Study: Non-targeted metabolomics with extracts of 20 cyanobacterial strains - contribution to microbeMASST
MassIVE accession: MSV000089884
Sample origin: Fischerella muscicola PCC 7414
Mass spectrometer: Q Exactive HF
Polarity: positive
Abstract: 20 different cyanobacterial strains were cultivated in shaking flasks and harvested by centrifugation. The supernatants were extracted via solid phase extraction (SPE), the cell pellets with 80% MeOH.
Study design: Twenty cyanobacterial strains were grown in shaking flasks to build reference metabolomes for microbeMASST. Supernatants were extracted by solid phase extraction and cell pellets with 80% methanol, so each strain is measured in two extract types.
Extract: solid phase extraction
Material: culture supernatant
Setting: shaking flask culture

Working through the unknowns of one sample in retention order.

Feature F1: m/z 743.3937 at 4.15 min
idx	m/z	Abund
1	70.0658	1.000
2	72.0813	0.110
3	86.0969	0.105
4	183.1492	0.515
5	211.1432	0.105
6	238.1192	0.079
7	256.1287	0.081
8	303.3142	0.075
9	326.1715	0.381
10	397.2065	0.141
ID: Tentative composition C32H55N8O12+. This spectrum alone may not be enough to confirm it. Estimated probability 0.64.
Peaks:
70.0658 C4H8N+
72.0813 C4H10N+
86.0969 C5H12N+
183.1492 C10H19N2O+
211.1432 C9H17N5O+•
238.1192 C11H16N3O3+
326.1715 C15H24N3O5+

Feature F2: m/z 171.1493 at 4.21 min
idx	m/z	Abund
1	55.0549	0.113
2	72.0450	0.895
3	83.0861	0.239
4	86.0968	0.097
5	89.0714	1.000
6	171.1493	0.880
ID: C9H19N2O+; most likely C9H18N2O as [M+H]+. No structure assigned. Estimated probability 0.90.
Ranked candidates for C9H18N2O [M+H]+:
0.28 3-Cyclohexyl-1,1-dimethylurea, CN(C)C(=O)NC1CCCCC1
0.72 something else
Peaks:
55.0549 C4H7+
72.0450 C3H6NO+
83.0861 C6H11+
86.0968 C5H12N+
89.0714 C3H9N2O+
171.1493 precursor

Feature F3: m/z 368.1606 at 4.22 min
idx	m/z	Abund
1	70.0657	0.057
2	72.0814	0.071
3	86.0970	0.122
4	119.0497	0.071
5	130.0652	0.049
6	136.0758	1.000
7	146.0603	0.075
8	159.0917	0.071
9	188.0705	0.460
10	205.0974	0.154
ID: Likely YW dipeptide, NC(Cc1ccc(O)cc1)C(=O)NC(Cc1c[nH]c2ccccc12)C(=O)O or a close isomer (C20H21N3O4, [M+H]+). Likely class: Carboxylic acids and derivatives. Estimated probability 0.74.
Ranked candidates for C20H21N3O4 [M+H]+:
0.74 YW dipeptide, NC(Cc1ccc(O)cc1)C(=O)NC(Cc1c[nH]c2ccccc12)C(=O)O
0.26 something else
Peaks:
70.0657 C4H8N+
72.0814 C4H10N+
86.0970 C5H12N+
119.0497 C8H7O+
130.0652 C9H8N+
136.0758 C8H10NO+
146.0603 C9H8NO+
159.0917 C10H11N2+
188.0705 C11H10NO2+
205.0974 C11H13N2O2+

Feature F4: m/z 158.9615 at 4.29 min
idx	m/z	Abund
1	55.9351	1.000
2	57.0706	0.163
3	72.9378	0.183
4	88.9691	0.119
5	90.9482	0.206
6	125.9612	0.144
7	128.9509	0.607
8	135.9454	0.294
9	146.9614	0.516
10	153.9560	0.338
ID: Reads as inorganic or metal-containing ion. Estimated probability 0.80.

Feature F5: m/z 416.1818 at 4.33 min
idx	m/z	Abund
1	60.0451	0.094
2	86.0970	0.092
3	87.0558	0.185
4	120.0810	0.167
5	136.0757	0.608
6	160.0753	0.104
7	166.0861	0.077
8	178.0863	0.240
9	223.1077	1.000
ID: Likely Ser-Tyr-Phe, NC(CO)C(=O)NC(Cc1ccc(O)cc1)C(=O)NC(Cc1ccccc1)C(=O)O or a close isomer (C21H25N3O6, [M+H]+). Estimated probability 0.72.
Ranked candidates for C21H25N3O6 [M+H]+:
0.72 Ser-Tyr-Phe, NC(CO)C(=O)NC(Cc1ccc(O)cc1)C(=O)NC(Cc1ccccc1)C(=O)O
0.03 Ser-Phe-Tyr, NC(CO)C(=O)NC(Cc1ccccc1)C(=O)NC(Cc1ccc(O)cc1)C(=O)O
0.25 something else
Peaks:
60.0451 C2H6NO+
86.0970 C5H12N+
87.0558 C3H7N2O+
120.0810 C8H10N+
136.0757 C8H10NO+
160.0753 C10H10NO+
166.0861 C9H12NO2+
178.0863 C10H12NO2+
223.1077 C11H15N2O3+

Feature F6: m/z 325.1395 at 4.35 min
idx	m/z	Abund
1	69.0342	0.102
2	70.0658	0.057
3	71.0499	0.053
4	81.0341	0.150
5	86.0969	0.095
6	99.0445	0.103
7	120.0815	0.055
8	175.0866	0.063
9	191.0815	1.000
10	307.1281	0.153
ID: [M+H]+ of C15H20N2O6, probably Quinoxalinedione + 2Methyl +, Cc1cc2[nH]c(=O)c(=O)n(CC(O)C(O)C(O)CO)c2cc1C. Estimated probability 0.71.
Ranked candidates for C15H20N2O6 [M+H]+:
0.71 Quinoxalinedione + 2Methyl +, Cc1cc2[nH]c(=O)c(=O)n(CC(O)C(O)C(O)CO)c2cc1C
0.29 something else
Peaks:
69.0342 C4H5O+
70.0658 C4H8N+
71.0499 C4H7O+
81.0341 C5H5O+
86.0969 C5H12N+
99.0445 C5H7O2+
120.0815 C8H10N+
175.0866 C10H11N2O+
191.0815 C10H11N2O2+ (piece *n1c(=O)c(=O)[nH]c2cc(C)c(C)cc21)

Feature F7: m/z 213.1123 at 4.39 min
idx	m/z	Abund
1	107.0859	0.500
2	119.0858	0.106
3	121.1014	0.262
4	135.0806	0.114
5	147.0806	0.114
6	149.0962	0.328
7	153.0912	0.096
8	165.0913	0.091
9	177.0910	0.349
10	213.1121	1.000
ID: Precursor loses 2 H2O to 177.0910, C2H4O2 to 153.0912, CH2O2 + H2O to 149.0962. Small ions: 149.0962 C10H13O+, 147.0806 C10H11O+, 135.0806 C9H11O+, 121.1014 C9H13+, 119.0858 C9H11+, 107.0859 C8H11+.

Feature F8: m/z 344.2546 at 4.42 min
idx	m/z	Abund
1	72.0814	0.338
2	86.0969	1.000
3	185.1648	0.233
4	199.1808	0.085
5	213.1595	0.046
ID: Tentatively Val-Leu-Ile, CCC(C)C(NC(=O)C(CC(C)C)NC(=O)C(N)C(C)C)C(=O)O or a related isomer (C17H33N3O4, [M+H]+). Estimated probability 0.51.
Peaks:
72.0814 C4H10N+
86.0969 C5H12N+
185.1648 C10H21N2O+
199.1808 C11H23N2O+
213.1595 C11H21N2O2+

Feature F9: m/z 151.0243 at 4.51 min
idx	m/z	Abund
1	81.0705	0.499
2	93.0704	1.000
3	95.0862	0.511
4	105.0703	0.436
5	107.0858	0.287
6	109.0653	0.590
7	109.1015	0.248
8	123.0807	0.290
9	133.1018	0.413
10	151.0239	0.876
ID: Unknown.

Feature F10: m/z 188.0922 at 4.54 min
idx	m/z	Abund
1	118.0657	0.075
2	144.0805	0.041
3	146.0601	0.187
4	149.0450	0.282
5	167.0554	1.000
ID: Reads as siloxane background ion. Estimated probability 0.95.

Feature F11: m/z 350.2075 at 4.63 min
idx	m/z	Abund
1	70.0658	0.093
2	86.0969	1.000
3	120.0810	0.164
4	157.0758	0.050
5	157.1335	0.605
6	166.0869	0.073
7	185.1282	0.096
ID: Likely Ile-Ala-Phe, CCC(C)C(N)C(=O)NC(C)C(=O)NC(Cc1ccccc1)C(=O)O or a close isomer (C18H27N3O4, [M+H]+). Estimated probability 0.71.
Ranked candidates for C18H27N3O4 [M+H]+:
0.71 Ile-Ala-Phe, CCC(C)C(N)C(=O)NC(C)C(=O)NC(Cc1ccccc1)C(=O)O
0.06 Leu-Ala-Phe, CC(C)CC(N)C(=O)NC(C)C(=O)NC(Cc1ccccc1)C(=O)O
0.23 something else
Peaks:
70.0658 C4H8N+
86.0969 C5H12N+
120.0810 C8H10N+
157.0758 C10H9N2+
157.1335 C8H17N2O+
166.0869 C9H12NO2+
185.1282 C9H17N2O2+

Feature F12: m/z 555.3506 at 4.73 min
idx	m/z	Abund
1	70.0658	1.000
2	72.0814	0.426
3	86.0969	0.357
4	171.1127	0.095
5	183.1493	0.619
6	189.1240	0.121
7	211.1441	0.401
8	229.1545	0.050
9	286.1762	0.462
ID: Tentative composition C26H47N6O7+. This spectrum alone may not be enough to confirm it. Estimated probability 0.61.
Peaks:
70.0658 C4H8N+
72.0814 C4H10N+
86.0969 C5H12N+
171.1127 C8H15N2O2+
183.1493 C10H19N2O+
189.1240 C8H17N2O3+
211.1441 C11H19N2O2+
229.1545 C11H21N2O3+
286.1762 C13H24N3O4+

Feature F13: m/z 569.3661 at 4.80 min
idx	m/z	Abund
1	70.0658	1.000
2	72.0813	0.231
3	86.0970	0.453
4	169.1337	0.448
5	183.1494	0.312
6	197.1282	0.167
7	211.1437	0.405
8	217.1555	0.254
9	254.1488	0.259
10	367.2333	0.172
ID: Tentative composition C27H49N6O7+. Estimated probability 0.66.
Peaks:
70.0658 C4H8N+
72.0813 C4H10N+
86.0970 C5H12N+
169.1337 C9H17N2O+
183.1494 C10H19N2O+
197.1282 C10H17N2O2+
211.1437 C9H17N5O+•
217.1555 C10H21N2O3+

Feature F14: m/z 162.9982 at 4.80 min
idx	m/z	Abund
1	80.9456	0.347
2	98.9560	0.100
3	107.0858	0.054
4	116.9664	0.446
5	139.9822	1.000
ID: Reads as inorganic or metal-containing ion. Estimated probability 0.80.

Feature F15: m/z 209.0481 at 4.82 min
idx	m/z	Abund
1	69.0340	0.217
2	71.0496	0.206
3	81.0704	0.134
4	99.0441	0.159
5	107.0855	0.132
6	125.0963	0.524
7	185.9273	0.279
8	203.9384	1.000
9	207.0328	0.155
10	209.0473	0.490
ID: Reads as inorganic or metal-containing ion. This scan alone may not settle the call. Estimated probability 0.78.
